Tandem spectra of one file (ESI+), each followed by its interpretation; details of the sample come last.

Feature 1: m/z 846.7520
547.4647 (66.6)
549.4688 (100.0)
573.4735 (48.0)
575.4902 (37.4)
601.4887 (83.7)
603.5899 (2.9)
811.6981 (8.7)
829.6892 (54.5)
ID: Ion formula probably C53H100NO6+. Much of the strong signal is not assigned to this ion. Retention 27.1 min.

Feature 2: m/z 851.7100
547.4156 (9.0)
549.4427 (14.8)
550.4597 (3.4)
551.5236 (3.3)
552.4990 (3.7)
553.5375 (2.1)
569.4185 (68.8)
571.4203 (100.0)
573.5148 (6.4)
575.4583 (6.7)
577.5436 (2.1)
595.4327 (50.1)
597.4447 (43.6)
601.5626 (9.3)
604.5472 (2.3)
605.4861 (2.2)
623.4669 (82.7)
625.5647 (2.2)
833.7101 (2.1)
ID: Composition C53H96NaO6+; not identified further. A better scan would help confirm this. Retention 27.1 min.
Annotated peaks: 569.4185: C34H58NaO5+; 595.4327: C36H60NaO5+; 623.4669: C38H64NaO5+

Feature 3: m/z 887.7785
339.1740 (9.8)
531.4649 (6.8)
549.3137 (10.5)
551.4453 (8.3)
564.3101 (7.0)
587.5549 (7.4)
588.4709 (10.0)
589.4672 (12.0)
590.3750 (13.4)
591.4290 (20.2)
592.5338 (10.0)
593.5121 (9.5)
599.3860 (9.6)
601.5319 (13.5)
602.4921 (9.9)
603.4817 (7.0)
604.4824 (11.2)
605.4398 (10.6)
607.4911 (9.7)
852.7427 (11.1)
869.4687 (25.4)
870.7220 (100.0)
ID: Ion formula probably C55H103N2O6+. Another ion of the same compound would help confirm this. Much of the strong signal is not assigned to this ion. Retention 27.1 min.

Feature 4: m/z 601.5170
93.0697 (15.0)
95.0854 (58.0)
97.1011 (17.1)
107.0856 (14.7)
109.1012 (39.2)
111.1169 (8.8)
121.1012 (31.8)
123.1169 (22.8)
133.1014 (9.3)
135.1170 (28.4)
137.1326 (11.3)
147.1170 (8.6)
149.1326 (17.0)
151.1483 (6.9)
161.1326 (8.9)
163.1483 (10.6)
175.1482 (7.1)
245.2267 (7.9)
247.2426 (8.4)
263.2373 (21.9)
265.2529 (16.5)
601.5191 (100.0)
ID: Ion C39H69O4+, likely [M+H-H2O]+ of C39H70O5; structure open. Retention 27.2 min.
Annotated peaks: 93.0697: C7H9+; 95.0854: C7H11+; 97.1011: C7H13+; 107.0856: C8H11+; 109.1012: C8H13+; 111.1169: C8H15+; 121.1012: C9H13+; 123.1169: C9H15+; 133.1014: C10H13+; 135.1170: C10H15+; 137.1326: C10H17+; 147.1170: C11H15+; 149.1326: C11H17+; 151.1483: C11H19+; 161.1326: C12H17+; 163.1483: C12H19+; 175.1482: C13H19+; 245.2267: C18H29+; 247.2426: C18H31+; 263.2373: C18H31O+; 265.2529: C18H33O+; 601.5191: C39H69O4+ (precursor)

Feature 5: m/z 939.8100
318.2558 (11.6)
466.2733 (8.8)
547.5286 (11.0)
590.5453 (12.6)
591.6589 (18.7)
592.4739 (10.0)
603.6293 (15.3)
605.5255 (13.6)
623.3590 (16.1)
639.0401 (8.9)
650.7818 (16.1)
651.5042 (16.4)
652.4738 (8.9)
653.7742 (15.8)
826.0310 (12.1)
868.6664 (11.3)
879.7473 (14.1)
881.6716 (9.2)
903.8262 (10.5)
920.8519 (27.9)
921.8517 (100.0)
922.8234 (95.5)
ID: Ion formula probably C59H107N2O6+. Another ion of the same compound would help confirm this. Retention 27.2 min.

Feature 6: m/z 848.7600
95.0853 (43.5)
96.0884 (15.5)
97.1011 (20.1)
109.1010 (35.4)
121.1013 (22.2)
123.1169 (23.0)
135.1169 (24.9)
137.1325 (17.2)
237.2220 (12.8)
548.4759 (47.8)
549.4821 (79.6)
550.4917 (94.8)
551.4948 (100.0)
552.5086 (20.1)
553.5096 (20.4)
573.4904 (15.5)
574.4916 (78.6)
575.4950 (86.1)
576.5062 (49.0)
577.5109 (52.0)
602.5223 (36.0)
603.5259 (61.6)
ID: Composition C53H100NO6+; not identified further. The selected precursor is its M+2 isotope peak. Retention 27.2 min.

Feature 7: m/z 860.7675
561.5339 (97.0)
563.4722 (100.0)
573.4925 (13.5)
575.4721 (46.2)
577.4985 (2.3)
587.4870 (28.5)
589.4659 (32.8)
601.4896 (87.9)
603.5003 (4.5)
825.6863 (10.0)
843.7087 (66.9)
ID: Ion formula probably C54H102NO6+. Retention 27.3 min.

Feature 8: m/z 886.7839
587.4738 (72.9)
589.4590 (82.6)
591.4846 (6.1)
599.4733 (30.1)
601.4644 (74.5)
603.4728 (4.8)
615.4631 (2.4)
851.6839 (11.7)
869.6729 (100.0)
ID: Ion formula probably C56H104NO6+. Much of the strong signal is not assigned to this ion. Retention 27.4 min.

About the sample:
Source: Homo sapiens
Acquired on: LTQ Velos ETD
Sample: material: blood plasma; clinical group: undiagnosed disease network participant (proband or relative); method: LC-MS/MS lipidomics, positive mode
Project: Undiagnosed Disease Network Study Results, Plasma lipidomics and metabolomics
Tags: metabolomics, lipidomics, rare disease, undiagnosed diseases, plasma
